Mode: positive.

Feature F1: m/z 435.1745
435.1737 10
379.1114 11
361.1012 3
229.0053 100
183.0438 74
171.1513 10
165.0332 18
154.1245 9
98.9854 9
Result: C19H33O7P2+; most likely C19H32O7P2 as [M+H]+. No structure assigned. Confidence 0.80. tR 34.9 min.
Candidates for C19H32O7P2 [M+H]+, with the chance of each: 0.18 CC(C)(C)c1ccc(OP2OCC(CO)(COP(O)O)CO2)c(C(C)(C)C)c1 (in silico); 0.82 something else
Peaks: 435.1737 = C19H33O7P2+ (precursor); 379.1114 = C15H25O7P2+ (loss of C4H8); 229.0053 = C5H11O6P2+; 165.0332 = C5H10O4P+; 98.9854 = H4O4P+

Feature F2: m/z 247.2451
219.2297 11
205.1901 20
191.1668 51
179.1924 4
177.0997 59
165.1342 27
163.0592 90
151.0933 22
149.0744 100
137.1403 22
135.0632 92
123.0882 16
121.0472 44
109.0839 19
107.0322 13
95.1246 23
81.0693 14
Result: Composition C18H31+; not identified further. A better scan would help confirm this. Some main peaks are unassigned, so the spectrum may be mixed. tR 33.9 min.

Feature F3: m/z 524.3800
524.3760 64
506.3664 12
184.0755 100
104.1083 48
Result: Tentative formulas, best first: C33H50NO4+ (score 0.58, explains 95%); C30H54NO4S+ (score 0.13, explains 80%). Top candidate: [M+H]+ of C33H49NO4. If C33H50NO4+: peaks explained: 506.3664 C33H48NO3+, 104.1083 C5H14NO+. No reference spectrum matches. tR 32.8 min.

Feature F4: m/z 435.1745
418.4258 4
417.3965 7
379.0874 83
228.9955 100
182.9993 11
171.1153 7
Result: Ion formula probably C19H33O7P2+. A better scan would help confirm this. tR 35.0 min.

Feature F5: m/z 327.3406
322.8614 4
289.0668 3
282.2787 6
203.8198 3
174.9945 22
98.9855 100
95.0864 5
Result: Ion formula probably C20H43N2O+. A better scan would help confirm this. tR 34.3 min.

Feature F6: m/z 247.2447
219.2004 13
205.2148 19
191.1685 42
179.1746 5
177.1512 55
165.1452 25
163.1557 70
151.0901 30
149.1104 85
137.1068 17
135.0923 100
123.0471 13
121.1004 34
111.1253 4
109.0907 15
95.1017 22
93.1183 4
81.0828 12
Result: Composition C18H31+; not identified further. A better scan would help confirm this. Some main peaks are unassigned, so the spectrum may be mixed. tR 32.9 min.

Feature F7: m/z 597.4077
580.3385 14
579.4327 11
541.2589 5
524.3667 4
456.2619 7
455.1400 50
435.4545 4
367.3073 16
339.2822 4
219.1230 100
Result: Ion formula probably C34H53N4O5+. Another ion of the same compound would help confirm this. Confidence 0.63. tR 34.6 min.
Peaks: 339.2822 = C23H35N2+

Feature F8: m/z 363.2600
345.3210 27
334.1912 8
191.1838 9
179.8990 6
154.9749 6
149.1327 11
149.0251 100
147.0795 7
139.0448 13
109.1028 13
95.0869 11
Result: Fragments with one fitting formula: 109.1028 C8H13+, 95.0869 C7H11+. Tentative formulas, best first: C19H39O4S+ (score 0.16, explains 40%). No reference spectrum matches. tR 33.9 min.

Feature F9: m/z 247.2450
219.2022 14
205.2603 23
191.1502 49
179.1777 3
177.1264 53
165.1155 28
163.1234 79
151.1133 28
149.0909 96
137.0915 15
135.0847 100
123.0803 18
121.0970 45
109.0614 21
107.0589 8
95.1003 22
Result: Composition C18H31+; not identified further. A better scan would help confirm this. Some main peaks are unassigned, so the spectrum may be mixed. tR 35.0 min.

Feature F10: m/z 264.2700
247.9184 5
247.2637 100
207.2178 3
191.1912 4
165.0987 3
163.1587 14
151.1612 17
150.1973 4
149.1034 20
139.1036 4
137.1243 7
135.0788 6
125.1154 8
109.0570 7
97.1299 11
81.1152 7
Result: Ion formula probably C18H34N+. Another ion of the same compound would help confirm this. Some main peaks are unassigned, so the spectrum may be mixed. tR 33.2 min.

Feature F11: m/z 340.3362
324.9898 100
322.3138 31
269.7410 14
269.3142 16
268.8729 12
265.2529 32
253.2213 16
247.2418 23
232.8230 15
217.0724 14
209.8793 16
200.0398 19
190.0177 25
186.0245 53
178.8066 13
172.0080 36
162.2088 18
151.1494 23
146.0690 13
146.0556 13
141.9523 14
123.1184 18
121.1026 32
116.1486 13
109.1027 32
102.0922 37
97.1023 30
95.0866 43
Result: Fragments with one fitting formula: 123.1184 C9H15+, 121.1026 C9H13+, 109.1027 C8H13+, 97.1023 C7H13+, 95.0866 C7H11+. No formula scored well. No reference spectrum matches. tR 34.8 min.

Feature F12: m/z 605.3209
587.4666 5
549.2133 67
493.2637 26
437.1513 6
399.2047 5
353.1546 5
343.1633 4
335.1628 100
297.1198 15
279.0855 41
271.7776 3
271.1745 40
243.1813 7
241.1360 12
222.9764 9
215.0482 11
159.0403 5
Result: Composition C33H51O6P2+; not identified further. A better scan would help confirm this. tR 34.5 min.

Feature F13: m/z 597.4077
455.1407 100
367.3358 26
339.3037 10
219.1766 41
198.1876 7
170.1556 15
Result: Ion formula probably C34H53N4O5+. Another ion of the same compound would help confirm this. Some main peaks are unassigned, so the spectrum may be mixed. tR 34.6 min.

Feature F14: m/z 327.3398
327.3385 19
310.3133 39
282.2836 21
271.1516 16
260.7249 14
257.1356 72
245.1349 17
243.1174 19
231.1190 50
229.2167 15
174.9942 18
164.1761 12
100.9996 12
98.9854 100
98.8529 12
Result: Composition C20H43N2O+; not identified further. A better scan would help confirm this. tR 33.2 min.

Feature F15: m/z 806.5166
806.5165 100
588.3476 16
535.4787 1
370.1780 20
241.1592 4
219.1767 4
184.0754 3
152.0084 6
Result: Tentatively CC(C)Cc1cc(Cn2c(=O)n(Cc3cc(CC(C)C)c(O)c(C(C)(C)C)c3)c(=O)n(Cc3cc(CC(C)C)c(O)c(C(C)(C)C)c3)c2=O)cc(C(C)(C)C)c1O or a related isomer (C48H69N3O6, [M+Na]+). Class: Benzene and substituted derivatives. Confidence 0.51. tR 34.8 min.
Candidates for C48H69N3O6 [M+Na]+, with the chance of each: 0.30 Irganox 3114, CC(C)(C)c1cc(Cn2c(=O)n(Cc3cc(C(C)(C)C)c(O)c(C(C)(C)C)c3)c(=O)n(Cc3cc(C(C)(C)C)c(O)c(C(C)(C)C)c3)c2=O)cc(C(C)(C)C)c1O; 0.03 CC(C)Cc1cc(Cn2c(=O)n(Cc3cc(CC(C)C)c(O)c(C(C)(C)C)c3)c(=O)n(Cc3cc(CC(C)C)c(O)c(C(C)(C)C)c3)c2=O)cc(C(C)(C)C)c1O; 0.67 something else
Peaks: 806.5165 = C48H69N3NaO6+ (precursor); 370.1780 = C18H25N3NaO4+; 241.1592 = C15H22NaO+; 219.1767 = C15H23O+; 184.0754 = C10H11NNaO+; 152.0084 = C3H3N3NaO3+

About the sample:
Organism or sample type: Mus musculus
Mass spectrometer: LTQ Orbitrap Velos
Preparation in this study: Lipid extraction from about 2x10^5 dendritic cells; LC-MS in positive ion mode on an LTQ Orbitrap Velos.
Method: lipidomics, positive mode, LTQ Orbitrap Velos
Material: dendritic cells
Treatment: mock inoculum
Time: 24 h
Data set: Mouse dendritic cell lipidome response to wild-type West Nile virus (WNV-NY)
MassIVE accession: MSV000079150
